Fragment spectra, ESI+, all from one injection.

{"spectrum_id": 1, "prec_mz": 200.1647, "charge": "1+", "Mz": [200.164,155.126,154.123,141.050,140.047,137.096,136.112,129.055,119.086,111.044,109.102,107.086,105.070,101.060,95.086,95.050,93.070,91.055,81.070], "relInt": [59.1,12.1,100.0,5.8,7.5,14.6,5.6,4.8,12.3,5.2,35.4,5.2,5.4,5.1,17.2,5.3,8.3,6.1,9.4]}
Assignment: C11H22NO2+; most likely C11H21NO2 as [M+H]+. No structure assigned. Estimated probability 0.78. RT = 3.2 min.
Annotated peaks: 81.070: C6H9+ | 91.055: C7H7+ | 93.070: C7H9+ | 95.050: C6H7O+ | 95.086: C7H11+ | 101.060: C5H9O2+ (loss of C6H13N) | 105.070: C8H9+ (loss of C3H13NO2) | 107.086: C8H11+ (loss of C3H11NO2) | 109.102: C8H13+ (loss of C3H9NO2) | 119.086: C9H11+ (loss of C2H11NO2) | 136.112: C9H14N+ (loss of C2H8O2) | 137.096: C9H13O+ (loss of C2H9NO) | 154.123: C9H16NO+ (loss of C2H6O) | 200.164: C11H22NO2+ (precursor)

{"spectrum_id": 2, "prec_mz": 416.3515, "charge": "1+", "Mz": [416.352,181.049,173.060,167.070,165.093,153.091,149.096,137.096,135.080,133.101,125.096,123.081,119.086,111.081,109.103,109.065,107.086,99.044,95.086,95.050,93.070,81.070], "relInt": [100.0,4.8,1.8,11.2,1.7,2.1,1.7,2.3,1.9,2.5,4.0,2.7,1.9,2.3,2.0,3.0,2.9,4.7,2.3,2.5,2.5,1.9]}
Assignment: By mass alone: 133.101 C10H13+, 119.086 C9H11+, 111.081 C7H11O+, 109.065 C7H9O+, 107.086 C8H11+, 99.044 C5H7O2+, 95.086 C7H11+, 95.050 C6H7O+, 93.070 C7H9+, 81.070 C6H9+. RT = 3.2 min

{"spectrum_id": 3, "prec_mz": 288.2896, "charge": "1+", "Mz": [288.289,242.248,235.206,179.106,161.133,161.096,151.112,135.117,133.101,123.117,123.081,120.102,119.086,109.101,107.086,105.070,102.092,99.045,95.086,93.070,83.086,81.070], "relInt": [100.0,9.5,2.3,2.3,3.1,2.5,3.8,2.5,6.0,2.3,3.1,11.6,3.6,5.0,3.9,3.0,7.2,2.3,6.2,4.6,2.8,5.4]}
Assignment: The ion is C17H38NO2+. RT = 4.4 min

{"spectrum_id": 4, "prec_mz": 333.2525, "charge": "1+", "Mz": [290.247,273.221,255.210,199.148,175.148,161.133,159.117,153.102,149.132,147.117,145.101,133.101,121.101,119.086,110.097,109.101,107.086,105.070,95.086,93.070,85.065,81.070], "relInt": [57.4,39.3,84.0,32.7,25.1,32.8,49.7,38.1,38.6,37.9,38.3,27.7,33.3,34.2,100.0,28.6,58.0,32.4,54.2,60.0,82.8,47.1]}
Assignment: Losses from the precursor: HNCO to 290.247. By mass alone: 161.133 C12H17+, 159.117 C12H15+, 149.132 C11H17+, 147.117 C11H15+, 145.101 C11H13+, 133.101 C10H13+, 121.101 C9H13+, 119.086 C9H11+, 110.097 C7H12N+, 109.101 C8H13+, 107.086 C8H11+, 105.070 C8H9+, 95.086 C7H11+, 93.070 C7H9+, 85.065 C5H9O+, 81.070 C6H9+. Ranked ion formulas (unconfirmed): C20H33N2O2+ (score 0.35, explains 100%). RT = 4.8 min

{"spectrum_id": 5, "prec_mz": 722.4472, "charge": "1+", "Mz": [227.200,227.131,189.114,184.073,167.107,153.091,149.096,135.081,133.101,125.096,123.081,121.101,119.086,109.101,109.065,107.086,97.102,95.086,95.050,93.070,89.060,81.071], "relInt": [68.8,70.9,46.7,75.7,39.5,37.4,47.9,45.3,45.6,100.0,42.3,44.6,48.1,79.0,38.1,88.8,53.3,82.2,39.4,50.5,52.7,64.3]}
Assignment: Ranked ion formulas (unconfirmed): C39H64NO11+ (score 0.54, explains 100%). Assuming C39H64NO11+: fragment formulas: 227.200 C14H27O2+, 167.107 C10H15O2+, 153.091 C9H13O2+, 149.096 C10H13O+, 133.101 C10H13+, 121.101 C9H13+, 119.086 C9H11+, 109.101 C8H13+, 109.065 C7H9O+, 107.086 C8H11+, 97.102 C7H13+, 95.086 C7H11+, 95.050 C6H7O+, 93.070 C7H9+, 81.071 C6H9+. RT = 5.1 min

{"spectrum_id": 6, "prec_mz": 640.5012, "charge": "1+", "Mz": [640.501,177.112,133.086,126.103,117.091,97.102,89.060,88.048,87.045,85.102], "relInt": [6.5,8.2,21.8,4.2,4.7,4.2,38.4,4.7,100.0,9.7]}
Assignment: [M+NH4]+ of C33H66O10; a weak lead is CCCCCCCCCCCCCCCC(=O)OCCOCCOCCOCCOCCOCCOCCOCCOC or something close to it. A better scan would help confirm this. Estimated probability 0.54. RT = 6.0 min.
Annotated peaks: 85.102: C6H13+ | 87.045: C4H7O2+ | 89.060: C4H9O2+ | 97.102: C7H13+ | 117.091: C6H13O2+ | 133.086: C6H13O3+ | 177.112: C8H17O4+ | 640.501: C33H70NO10+ (precursor)
Ranked candidates for C33H66O10 [M+NH4]+: 0.54 CCCCCCCCCCCCCCCC(=O)OCCOCCOCCOCCOCCOCCOCCOCCOC | 0.46 not listed

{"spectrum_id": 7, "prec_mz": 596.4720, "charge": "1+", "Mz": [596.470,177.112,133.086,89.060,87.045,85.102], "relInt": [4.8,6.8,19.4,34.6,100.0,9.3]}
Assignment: C31H66NO9+; most likely C31H62O9 as [M+NH4]+. No structure assigned. Likely class: Carboxylic acids and derivatives. Estimated probability 0.85. RT = 6.0 min.
Annotated peaks: 85.102: C6H13+ | 87.045: C4H7O2+ | 596.470: C31H66NO9+ (precursor)
Ranked candidates for C31H62O9 [M+NH4]+: 0.09 CCCCCCCCCCCCCCCOCCOCCOCCOCCOCCOCCOCCOC(C)=O | 0.05 CCCCCCCCCCCCCCCOCCOCCOCCOCCOCCOCCOCCC(=O)OC | 0.86 not listed

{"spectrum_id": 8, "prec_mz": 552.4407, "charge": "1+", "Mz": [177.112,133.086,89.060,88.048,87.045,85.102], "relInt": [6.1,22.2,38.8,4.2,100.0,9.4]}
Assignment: By mass alone: 133.086 C6H13O3+, 89.060 C4H9O2+, 87.045 C4H7O2+, 85.102 C6H13+. Often a marker: 133.086 (polyethylene glycol unit), 89.060 (polyethylene glycol unit); isomers are possible. RT = 6.0 min

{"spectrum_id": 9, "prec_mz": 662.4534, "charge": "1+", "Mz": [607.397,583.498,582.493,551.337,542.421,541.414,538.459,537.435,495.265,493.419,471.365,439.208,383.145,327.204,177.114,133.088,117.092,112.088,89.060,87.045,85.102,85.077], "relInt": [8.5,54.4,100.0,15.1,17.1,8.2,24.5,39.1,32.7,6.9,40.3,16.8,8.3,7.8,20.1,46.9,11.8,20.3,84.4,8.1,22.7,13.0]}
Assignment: By mass alone: 89.060 C4H9O2+. Often a marker: 89.060 (polyethylene glycol unit); isomers are possible. RT = 6.3 min

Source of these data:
Listed for the study as a whole: Homo sapiens, environmental samples
Mass spectrometer: Orbitrap (Q-Exactive)
Study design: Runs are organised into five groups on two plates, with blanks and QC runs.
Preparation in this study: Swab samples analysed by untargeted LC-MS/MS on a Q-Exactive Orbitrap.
Sample metadata: material: swab
